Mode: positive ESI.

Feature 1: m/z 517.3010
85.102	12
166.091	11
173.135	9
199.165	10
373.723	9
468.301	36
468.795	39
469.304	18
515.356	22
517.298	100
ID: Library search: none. No formula scored well. Low-mass fragments fit 85.102 C6H13+. Retention 262 s.

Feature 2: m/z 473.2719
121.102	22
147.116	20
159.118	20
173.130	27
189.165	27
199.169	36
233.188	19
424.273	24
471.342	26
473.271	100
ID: Best ion formula, uncertain: C28H41O4S+. Retention 262 s.

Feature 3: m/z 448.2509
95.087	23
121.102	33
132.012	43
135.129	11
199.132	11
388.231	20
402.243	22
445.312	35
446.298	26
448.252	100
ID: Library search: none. No formula scored well. Low-mass fragments fit 121.102 C9H13+. Retention 264 s.

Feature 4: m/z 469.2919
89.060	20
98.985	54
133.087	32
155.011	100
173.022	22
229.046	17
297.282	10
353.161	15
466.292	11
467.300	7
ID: Probably LPG O-16:1, C22H45O8P, as [M+H]+. This scan alone may not settle the call. Confidence 0.88. Retention 270 s.
Peaks: 89.060 C4H9O2+; 98.985 H4O4P+; 133.087 C6H13O3+; 155.011 C3H8O5P+

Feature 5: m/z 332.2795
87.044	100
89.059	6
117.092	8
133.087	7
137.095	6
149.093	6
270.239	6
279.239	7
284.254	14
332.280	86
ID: Best ion formula, uncertain: C18H38NO4+. Confidence 0.75. Retention 274 s.
Peaks: 87.044 C4H7O2+; 117.092 C6H13O2+; 332.280 precursor

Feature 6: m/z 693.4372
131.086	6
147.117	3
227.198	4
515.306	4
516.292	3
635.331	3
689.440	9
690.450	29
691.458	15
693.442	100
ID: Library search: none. No formula scored well. Low-mass fragments fit 147.117 C11H15+, 131.086 C10H11+. Retention 276 s.

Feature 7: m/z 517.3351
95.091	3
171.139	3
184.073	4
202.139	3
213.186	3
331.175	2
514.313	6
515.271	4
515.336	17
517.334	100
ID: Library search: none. No formula scored well. Retention 278 s.

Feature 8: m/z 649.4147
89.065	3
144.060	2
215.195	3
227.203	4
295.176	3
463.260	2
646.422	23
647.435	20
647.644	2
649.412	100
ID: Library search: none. No formula scored well. Retention 278 s.

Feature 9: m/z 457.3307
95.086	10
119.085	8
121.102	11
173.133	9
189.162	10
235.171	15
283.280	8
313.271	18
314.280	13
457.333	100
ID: Composition C29H45O4+; not identified further. Retention 279 s.

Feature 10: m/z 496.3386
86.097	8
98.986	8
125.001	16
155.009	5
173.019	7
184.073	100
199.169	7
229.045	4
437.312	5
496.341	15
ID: Best ion formula, uncertain: C24H51NO7P+. Likely class: Glycerophospholipids. Confidence 0.84. Retention 284 s.
Peaks: 86.097 C5H12N+; 125.001 C2H6O4P+; 184.073 C5H15NO4P+; 199.169 C12H23O2+; 496.341 precursor

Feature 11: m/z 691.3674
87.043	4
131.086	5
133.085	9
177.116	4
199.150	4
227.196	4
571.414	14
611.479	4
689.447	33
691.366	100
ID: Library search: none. No formula scored well. Low-mass fragments fit 131.086 C10H11+. Retention 285 s.

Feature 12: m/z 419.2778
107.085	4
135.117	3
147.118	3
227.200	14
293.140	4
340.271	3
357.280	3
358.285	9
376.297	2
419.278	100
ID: Best ion formula, uncertain: C23H40NaO5+. Another ion of the same compound would help confirm this. Retention 313 s.

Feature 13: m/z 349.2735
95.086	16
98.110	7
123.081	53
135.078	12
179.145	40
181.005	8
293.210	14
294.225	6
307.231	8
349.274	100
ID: Likely formula C22H36O3 ([M+H]+, ion C22H37O3+). Retention 320 s.

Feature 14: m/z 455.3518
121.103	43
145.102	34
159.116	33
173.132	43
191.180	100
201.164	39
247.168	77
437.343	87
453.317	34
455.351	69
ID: Composition C30H47O3+; not identified further. Retention 324 s.

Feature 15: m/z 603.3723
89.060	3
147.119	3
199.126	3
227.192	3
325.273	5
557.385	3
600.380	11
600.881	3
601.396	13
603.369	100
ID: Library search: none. No formula scored well. Low-mass fragments fit 89.060 C4H9O2+. Often a marker: 89.060 (polyethylene glycol unit); isomers are possible. Retention 326 s.

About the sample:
Organism or sample type: Homo sapiens
MS platform: maXis
Study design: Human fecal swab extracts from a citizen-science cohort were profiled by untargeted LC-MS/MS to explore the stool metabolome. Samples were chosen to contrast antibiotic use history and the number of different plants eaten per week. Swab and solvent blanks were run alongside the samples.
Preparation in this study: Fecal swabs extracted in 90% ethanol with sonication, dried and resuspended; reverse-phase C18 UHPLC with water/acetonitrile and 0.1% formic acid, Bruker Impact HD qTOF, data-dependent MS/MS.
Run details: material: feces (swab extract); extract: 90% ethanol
Dataset: AMG 500 09202016
